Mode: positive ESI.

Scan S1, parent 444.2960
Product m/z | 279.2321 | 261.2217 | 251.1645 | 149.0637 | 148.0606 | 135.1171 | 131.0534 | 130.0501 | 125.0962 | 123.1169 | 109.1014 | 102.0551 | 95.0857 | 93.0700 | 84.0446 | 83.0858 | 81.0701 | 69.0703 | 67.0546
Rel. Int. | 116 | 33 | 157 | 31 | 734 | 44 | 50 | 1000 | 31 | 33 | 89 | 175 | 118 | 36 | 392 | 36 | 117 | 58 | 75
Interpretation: Tentatively 2-(17-carboxyheptadecanoylamino)pentanedioic acid, O=C(O)CCCCCCCCCCCCCCCCC(=O)NC(CCC(=O)O)C(=O)O or a related isomer (C23H41NO7, [M+H]+). Retention time: 3.9 min.
Annotated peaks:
67.0546 C5H7+
69.0703 C5H9+
81.0701 C6H9+
84.0446 C4H6NO+
95.0857 C7H11+
102.0551 C4H8NO2+
109.1014 C8H13+
130.0501 C5H8NO3+
135.1171 C10H15+
148.0606 C5H10NO4+
251.1645 C15H23O3+
279.2321 C18H31O2+
Ranked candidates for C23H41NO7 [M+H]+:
2-(17-carboxyheptadecanoylamino)pentanedioic acid, O=C(O)CCCCCCCCCCCCCCCCC(=O)NC(CCC(=O)O)C(=O)O, p=17%
O=C(O)CCC(NC(=O)CCCCCCCC1OC1CCCCCCCCO)C(=O)O (in silico), p=5%
CCCCCCC(O)CC1OC1CCCCCCCC(=O)NC(CCC(=O)O)C(=O)O (in silico), p=4%
none of these, p=74%

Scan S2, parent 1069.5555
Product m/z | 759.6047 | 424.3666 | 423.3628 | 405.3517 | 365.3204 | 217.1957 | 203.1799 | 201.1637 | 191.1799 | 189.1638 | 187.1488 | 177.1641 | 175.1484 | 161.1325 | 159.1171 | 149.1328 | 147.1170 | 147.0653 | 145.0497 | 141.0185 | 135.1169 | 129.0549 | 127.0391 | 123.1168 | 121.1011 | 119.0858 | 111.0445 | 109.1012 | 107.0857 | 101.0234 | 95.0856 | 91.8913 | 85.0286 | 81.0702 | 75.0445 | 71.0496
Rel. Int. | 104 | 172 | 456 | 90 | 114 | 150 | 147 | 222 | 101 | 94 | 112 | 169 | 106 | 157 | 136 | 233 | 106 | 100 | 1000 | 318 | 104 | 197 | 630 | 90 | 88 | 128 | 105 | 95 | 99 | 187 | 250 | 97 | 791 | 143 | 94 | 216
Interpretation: [M+H]+ of C54H84O21; probably Soyasaponin bg, CC1=C(O)C(=O)CC(OC2CC(C)(C)CC3C4=CCC5C6(C)CCC(OC7OC(C(=O)O)C(O)C(O)C7OC7OC(CO)C(O)C(O)C7OC7OC(C)C(O)C(O)C7O)C(C)(CO)C6CCC5(C)C4(C)CCC23C)O1 or a near isomer. Retention time: 4.3 min.
Annotated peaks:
71.0496 C4H7O+
75.0445 C3H7O2+
81.0702 C6H9+
85.0286 C4H5O2+
95.0856 C7H11+
101.0234 C4H5O3+
107.0857 C8H11+
109.1012 C8H13+
111.0445 C6H7O2+
119.0858 C9H11+
121.1011 C9H13+
123.1168 C9H15+
127.0391 C6H7O3+
129.0549 C6H9O3+
135.1169 C10H15+
141.0185 C6H5O4+
145.0497 C6H9O4+
147.0653 C6H11O4+
147.1170 C11H15+
149.1328 C11H17+
159.1171 C12H15+
161.1325 C12H17+
175.1484 C13H19+
177.1641 C13H21+
187.1488 C14H19+
189.1638 C14H21+
191.1799 C14H23+
201.1637 C15H21+
203.1799 C15H23+
217.1957 C16H25+
365.3204 C27H41+
405.3517 C30H45+
423.3628 C30H47O+
Ranked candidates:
Soyasaponin bg, CC1=C(O)C(=O)CC(OC2CC(C)(C)CC3C4=CCC5C6(C)CCC(OC7OC(C(=O)O)C(O)C(O)C7OC7OC(CO)C(O)C(O)C7OC7OC(C)C(O)C(O)C7O)C(C)(CO)C6CCC5(C)C4(C)CCC23C)O1 as [M+H]+, p=21%
Primulic acid, CC1OC(OC2C(OC3CCC4(C)C(CCC5(C)C4CC=C4C6CC(C)(C)CCC6(CO)C(O)CC45C)C3(C)C)OC(C(=O)O)C(OC3OC(COC4OC(CO)C(O)C(O)C4O)C(O)C(O)C3O)C2O)C(O)C(O)C1O as [M+H-2H2O]+, p=3%
none of these, p=76%

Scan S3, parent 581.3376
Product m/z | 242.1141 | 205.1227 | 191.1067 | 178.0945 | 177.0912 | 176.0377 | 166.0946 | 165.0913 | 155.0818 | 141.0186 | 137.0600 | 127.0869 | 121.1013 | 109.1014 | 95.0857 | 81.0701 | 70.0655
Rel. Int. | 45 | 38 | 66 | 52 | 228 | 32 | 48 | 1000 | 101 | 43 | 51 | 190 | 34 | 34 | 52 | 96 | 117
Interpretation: Candidate ion formulas, none certain: C29H49N4O6S+ 0.54; C37H45N2O4+ 0.40. Top candidate: [M+H]+ of C29H48N4O6S. If C29H49N4O6S+: fragments: 242.1141 C10H16N3O4+, 191.1067 C12H15O2+, 177.0912 C11H13O2+, 165.0913 C10H13O2+, 155.0818 C7H11N2O2+, 141.0186 C6H5O4+, 137.0600 C8H9O2+, 127.0869 C6H11N2O+, 95.0857 C7H11+, 81.0701 C6H9+, 70.0655 C4H8N+. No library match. Retention time: 4.5 min.

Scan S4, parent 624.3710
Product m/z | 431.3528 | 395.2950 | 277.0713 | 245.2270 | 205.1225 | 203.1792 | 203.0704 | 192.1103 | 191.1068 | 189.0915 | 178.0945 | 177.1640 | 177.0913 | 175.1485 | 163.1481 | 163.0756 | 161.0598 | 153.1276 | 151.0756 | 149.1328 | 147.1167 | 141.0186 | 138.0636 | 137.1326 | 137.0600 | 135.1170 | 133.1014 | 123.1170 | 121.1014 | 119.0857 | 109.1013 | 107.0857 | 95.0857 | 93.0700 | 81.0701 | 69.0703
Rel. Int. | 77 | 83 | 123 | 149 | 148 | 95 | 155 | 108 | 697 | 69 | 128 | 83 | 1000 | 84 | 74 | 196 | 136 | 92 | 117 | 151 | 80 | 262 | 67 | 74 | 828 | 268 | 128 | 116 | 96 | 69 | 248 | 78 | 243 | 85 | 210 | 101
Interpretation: Candidate ion formulas, none certain: C28H54N3O12+ 0.83. If C28H54N3O12+: main product ions: 395.2950 C27H39O2+, 277.0713 C14H13O6+, 245.2270 C18H29+, 205.1225 C13H17O2+, 203.1792 C15H23+, 203.0704 C12H11O3+, 191.1068 C12H15O2+, 189.0915 C12H13O2+, 177.1640 C13H21+, 177.0913 C11H13O2+, 175.1485 C13H19+, 163.1481 C12H19+, 163.0756 C10H11O2+, 161.0598 C10H9O2+, 153.1276 C10H17O+, 151.0756 C9H11O2+, 149.1328 C11H17+, 147.1167 C11H15+, 141.0186 C6H5O4+, 137.1326 C10H17+, 137.0600 C8H9O2+, 135.1170 C10H15+, 133.1014 C10H13+, 123.1170 C9H15+, 121.1014 C9H13+, 119.0857 C9H11+, 109.1013 C8H13+, 107.0857 C8H11+, 95.0857 C7H11+, 93.0700 C7H9+, 81.0701 C6H9+, 69.0703 C5H9+. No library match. Retention time: 4.5 min.

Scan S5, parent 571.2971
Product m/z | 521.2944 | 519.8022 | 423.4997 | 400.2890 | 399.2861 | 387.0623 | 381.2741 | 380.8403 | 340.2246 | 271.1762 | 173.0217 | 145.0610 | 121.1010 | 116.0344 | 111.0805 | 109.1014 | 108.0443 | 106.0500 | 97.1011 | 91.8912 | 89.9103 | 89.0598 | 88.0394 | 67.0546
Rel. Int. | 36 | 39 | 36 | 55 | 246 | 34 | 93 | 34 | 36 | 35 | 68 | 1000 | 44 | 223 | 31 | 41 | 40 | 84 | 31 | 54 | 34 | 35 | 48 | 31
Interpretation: Best ion formula, uncertain: C24H48N2O11P+. Retention time: 4.5 min.
Annotated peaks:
88.0394 C3H6NO2+
106.0500 C3H8NO3+
108.0443 C6H6NO+
109.1014 C8H13+
116.0344 C4H6NO3+
121.1010 C9H13+
145.0610 C5H9N2O3+
173.0217 C3H10O6P+
399.2861 C21H39N2O5+

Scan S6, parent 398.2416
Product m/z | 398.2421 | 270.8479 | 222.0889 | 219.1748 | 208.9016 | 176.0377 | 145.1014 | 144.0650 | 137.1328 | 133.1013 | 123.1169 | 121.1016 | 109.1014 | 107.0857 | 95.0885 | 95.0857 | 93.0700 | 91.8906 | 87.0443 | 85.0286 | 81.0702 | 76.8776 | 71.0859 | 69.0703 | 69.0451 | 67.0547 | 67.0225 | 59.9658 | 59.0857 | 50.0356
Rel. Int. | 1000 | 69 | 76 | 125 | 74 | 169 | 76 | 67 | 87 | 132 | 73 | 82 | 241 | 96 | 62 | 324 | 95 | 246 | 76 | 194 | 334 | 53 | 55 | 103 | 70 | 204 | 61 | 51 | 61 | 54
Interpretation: Small ions: 145.1014 C11H13+, 137.1328 C10H17+, 133.1013 C10H13+, 123.1169 C9H15+, 121.1016 C9H13+, 109.1014 C8H13+, 107.0857 C8H11+, 95.0857 C7H11+, 93.0700 C7H9+, 87.0443 C4H7O2+, 85.0286 C4H5O2+, 81.0702 C6H9+, 71.0859 C5H11+, 69.0703 C5H9+, 69.0451 C3H5N2+, 67.0547 C5H7+, 59.0857 C4H11+. No formula scored well. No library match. Retention time: 4.5 min.

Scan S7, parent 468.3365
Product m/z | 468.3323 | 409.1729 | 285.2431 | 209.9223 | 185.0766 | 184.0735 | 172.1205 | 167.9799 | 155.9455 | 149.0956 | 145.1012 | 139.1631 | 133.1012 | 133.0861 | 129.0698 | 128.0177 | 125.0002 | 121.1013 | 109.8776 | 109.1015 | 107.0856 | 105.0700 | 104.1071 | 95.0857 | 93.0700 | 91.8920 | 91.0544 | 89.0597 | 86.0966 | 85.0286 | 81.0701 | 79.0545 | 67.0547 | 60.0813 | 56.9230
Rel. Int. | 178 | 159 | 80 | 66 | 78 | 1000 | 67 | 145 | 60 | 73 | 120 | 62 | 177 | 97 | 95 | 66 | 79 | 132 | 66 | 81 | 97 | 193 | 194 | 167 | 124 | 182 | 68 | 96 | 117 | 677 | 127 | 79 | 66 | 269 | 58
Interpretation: Small ions: 145.1012 C11H13+, 133.1012 C10H13+, 133.0861 C6H13O3+, 129.0698 C10H9+, 121.1013 C9H13+, 109.1015 C8H13+, 107.0856 C8H11+, 105.0700 C8H9+, 104.1071 C5H14NO+, 95.0857 C7H11+, 93.0700 C7H9+, 91.0544 C7H7+, 89.0597 C4H9O2+, 86.0966 C5H12N+, 85.0286 C4H5O2+, 81.0701 C6H9+, 79.0545 C6H7+, 67.0547 C5H7+, 60.0813 C3H10N+. Possible markers: 104.1071 (choline), 85.0286 (the acylcarnitine marker). No formula scored well. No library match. Retention time: 4.6 min.

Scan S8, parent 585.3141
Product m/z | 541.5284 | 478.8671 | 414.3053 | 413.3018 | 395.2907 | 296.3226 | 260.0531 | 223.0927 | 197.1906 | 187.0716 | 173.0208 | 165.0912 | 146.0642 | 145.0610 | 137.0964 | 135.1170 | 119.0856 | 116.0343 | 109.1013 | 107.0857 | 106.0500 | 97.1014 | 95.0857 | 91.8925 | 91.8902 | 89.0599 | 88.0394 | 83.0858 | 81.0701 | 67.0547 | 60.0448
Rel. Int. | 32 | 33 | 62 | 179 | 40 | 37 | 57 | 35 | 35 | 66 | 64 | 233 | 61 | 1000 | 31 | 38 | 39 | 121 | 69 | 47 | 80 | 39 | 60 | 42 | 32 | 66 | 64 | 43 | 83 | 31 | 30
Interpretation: Best ion formula, uncertain: C25H50N2O11P+. Retention time: 4.7 min.
Annotated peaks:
81.0701 C6H9+
83.0858 C6H11+
88.0394 C3H6NO2+
89.0599 C4H9O2+
95.0857 C7H11+
106.0500 C3H8NO3+
107.0857 C8H11+
109.1013 C8H13+
116.0343 C4H6NO3+
145.0610 C5H9N2O3+
165.0912 C10H13O2+
173.0208 C3H10O6P+
187.0716 C7H11N2O4+
260.0531 C6H15NO8P+
413.3018 C22H41N2O5+
Ranked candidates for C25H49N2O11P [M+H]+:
CC(C)CCCCCCCCCCCC(O)CC(=O)NCC(=O)NC(COP(=O)(O)OCC(O)CO)C(=O)O (in silico), p=15%
none of these, p=85%

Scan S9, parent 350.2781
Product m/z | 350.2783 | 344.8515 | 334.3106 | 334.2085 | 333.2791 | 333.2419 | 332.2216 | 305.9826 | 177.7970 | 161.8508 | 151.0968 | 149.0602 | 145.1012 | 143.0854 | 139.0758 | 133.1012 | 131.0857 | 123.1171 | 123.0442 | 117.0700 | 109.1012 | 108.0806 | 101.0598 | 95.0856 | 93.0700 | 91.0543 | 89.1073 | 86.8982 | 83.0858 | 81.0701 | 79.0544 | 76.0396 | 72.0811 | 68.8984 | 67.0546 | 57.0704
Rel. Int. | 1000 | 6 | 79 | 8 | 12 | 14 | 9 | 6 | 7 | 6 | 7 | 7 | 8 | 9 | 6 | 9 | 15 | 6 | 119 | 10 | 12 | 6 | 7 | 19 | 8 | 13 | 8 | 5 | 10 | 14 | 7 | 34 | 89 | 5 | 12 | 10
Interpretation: Best ion formula, uncertain: C18H37N3NaO2+. This ion alone may not settle the call. Retention time: 4.8 min.
Annotated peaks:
57.0704 C4H9+
67.0546 C5H7+
72.0811 C4H10N+
76.0396 C2H6NO2+
79.0544 C6H7+
81.0701 C6H9+
83.0858 C6H11+
89.1073 C4H13N2+
91.0543 C7H7+
93.0700 C7H9+
95.0856 C7H11+
101.0598 C5H9O2+
108.0806 C7H10N+
109.1012 C8H13+
117.0700 C9H9+
123.0442 C7H7O2+
123.1171 C9H15+
131.0857 C10H11+
133.1012 C10H13+
139.0758 C8H11O2+
143.0854 C11H11+
145.1012 C11H13+
149.0602 C9H9O2+
350.2783 C18H37N3NaO2+ (precursor)

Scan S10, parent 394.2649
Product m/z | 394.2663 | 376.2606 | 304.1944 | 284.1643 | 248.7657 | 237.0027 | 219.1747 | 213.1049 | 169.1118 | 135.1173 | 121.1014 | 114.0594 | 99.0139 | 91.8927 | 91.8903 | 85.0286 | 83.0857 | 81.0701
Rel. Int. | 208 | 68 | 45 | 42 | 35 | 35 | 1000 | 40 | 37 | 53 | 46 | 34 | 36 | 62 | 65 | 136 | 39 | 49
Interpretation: Small ions: 135.1173 C10H15+, 85.0286 C4H5O2+. No formula scored well. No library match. Retention time: 5.0 min.

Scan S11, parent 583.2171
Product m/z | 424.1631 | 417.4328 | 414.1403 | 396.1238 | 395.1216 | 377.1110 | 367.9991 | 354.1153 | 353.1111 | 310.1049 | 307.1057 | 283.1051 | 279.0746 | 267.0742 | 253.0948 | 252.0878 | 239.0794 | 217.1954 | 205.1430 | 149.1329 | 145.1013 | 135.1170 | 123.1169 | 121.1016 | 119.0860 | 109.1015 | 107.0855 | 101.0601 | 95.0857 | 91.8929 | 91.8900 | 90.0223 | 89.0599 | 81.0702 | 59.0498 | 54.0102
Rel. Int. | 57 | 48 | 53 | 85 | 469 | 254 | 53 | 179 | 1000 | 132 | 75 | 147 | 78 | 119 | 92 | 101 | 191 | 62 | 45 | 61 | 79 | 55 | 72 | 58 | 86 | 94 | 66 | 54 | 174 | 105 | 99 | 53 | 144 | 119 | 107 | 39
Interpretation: Small ions: 149.1329 C11H17+, 145.1013 C11H13+, 135.1170 C10H15+, 123.1169 C9H15+, 121.1016 C9H13+, 119.0860 C9H11+, 109.1015 C8H13+, 107.0855 C8H11+, 101.0601 C5H9O2+, 95.0857 C7H11+, 89.0599 C4H9O2+, 81.0702 C6H9+. No formula scored well. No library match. Retention time: 5.0 min.

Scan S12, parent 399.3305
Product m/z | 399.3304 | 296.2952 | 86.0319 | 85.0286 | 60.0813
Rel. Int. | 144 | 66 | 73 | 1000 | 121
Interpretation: The ion is C23H44NO4+. The selected precursor is its M+1 isotope peak. Retention time: 5.1 min.

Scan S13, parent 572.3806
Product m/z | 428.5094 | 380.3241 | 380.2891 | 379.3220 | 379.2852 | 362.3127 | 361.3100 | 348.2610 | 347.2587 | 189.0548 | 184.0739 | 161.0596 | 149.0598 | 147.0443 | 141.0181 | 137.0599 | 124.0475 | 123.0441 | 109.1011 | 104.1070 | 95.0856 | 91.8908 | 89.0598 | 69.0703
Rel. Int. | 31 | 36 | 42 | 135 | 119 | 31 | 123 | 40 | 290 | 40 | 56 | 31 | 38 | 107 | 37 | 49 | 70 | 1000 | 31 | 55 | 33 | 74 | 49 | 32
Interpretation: Small ions: 123.0441 C7H7O2+, 104.1070 C5H14NO+. No formula scored well. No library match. Retention time: 5.2 min.

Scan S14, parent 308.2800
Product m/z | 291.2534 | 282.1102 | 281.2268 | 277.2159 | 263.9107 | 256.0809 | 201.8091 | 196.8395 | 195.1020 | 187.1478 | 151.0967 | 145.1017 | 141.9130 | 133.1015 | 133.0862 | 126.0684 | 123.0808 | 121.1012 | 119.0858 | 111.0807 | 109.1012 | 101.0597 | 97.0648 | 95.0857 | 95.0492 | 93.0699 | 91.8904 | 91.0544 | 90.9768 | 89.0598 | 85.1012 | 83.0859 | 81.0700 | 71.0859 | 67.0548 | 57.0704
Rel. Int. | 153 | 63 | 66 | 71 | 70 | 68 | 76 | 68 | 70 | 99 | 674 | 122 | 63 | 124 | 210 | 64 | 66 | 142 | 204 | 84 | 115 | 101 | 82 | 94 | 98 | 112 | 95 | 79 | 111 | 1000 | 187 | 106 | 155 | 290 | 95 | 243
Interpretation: Best ion formula, uncertain: C16H38NO4+. Class: Organooxygen compounds. Retention time: 5.3 min.
Annotated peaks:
57.0704 C4H9+
67.0548 C5H7+
71.0859 C5H11+
81.0700 C6H9+
83.0859 C6H11+
85.1012 C6H13+
91.0544 C7H7+
93.0699 C7H9+
95.0492 C6H7O+
95.0857 C7H11+
97.0648 C6H9O+
101.0597 C5H9O2+
109.1012 C8H13+
111.0807 C7H11O+
119.0858 C9H11+
121.1012 C9H13+
123.0808 C8H11O+
133.1015 C10H13+
151.0967 C6H15O4+
291.2534 C16H35O4+ loss of NH3
Ranked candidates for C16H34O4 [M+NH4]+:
2-[2-(2-decoxyethoxy)ethoxy]ethanol, CCCCCCCCCCOCCOCCOCCO, p=45%
none of these, p=55%

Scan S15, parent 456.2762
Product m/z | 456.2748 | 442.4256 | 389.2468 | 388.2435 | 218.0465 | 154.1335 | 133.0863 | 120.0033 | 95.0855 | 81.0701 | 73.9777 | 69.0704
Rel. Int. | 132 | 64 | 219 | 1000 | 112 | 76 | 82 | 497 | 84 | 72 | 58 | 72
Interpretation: The ion is C22H43NNaO5S+. This ion alone may not settle the call. Retention time: 5.6 min.

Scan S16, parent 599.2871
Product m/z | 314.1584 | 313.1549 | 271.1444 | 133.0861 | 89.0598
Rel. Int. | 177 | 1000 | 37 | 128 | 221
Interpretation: Tentatively C=CC1=C(C)C(=Cc2[nH]c(Cc3[nH]c(C=C4NC(=O)C(C)=C4C=C)c(C)c3CCC(=O)O)c(CCC(=O)OC)c2C)NC1=O or a related isomer (C34H38N4O6, [M+H]+). Class: Tetrapyrroles and derivatives. Retention time: 5.7 min.
Annotated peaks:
313.1549 C18H21N2O3+
Ranked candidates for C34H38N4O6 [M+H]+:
C=CC1=C(C)C(=Cc2[nH]c(Cc3[nH]c(C=C4NC(=O)C(C)=C4C=C)c(C)c3CCC(=O)O)c(CCC(=O)OC)c2C)NC1=O, p=16%
C=CC1=C(C)C(=O)NC1=Cc1[nH]c(C(C)c2[nH]c(C=C3NC(=O)C(C)=C3C=C)c(C)c2CCC(=O)O)c(CCC(=O)O)c1C, p=8%
C=CC1=C(C)C(=Cc2[nH]c(Cc3[nH]c(C=C4NC(=O)C(C)=C4C=C)c(C)c3CCC(=O)OC)c(CCC(=O)O)c2C)NC1=O, p=6%
C=CC1=C(C)C(=O)NC1=Cc1[nH]c(Cc2[nH]c(C=C3NC(=O)C(C)=C3C=C)c(C)c2CCC(=O)OC)c(CCC(=O)O)c1C, p=5%
C=CC1=C(C)C(=Cc2[nH]c(C(C)c3[nH]c(C=C4NC(=O)C(C)=C4C=C)c(C)c3CCC(=O)O)c(CCC(=O)O)c2C)NC1=O (in silico), p=4%
none of these, p=61%

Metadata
Sample origin: Mus musculus
Instrument: Q Exactive
Material: feces
Method: C18 positive mode DDA Q Exactive
Title: Maternal Infant Mouse Antibiotics
Accession: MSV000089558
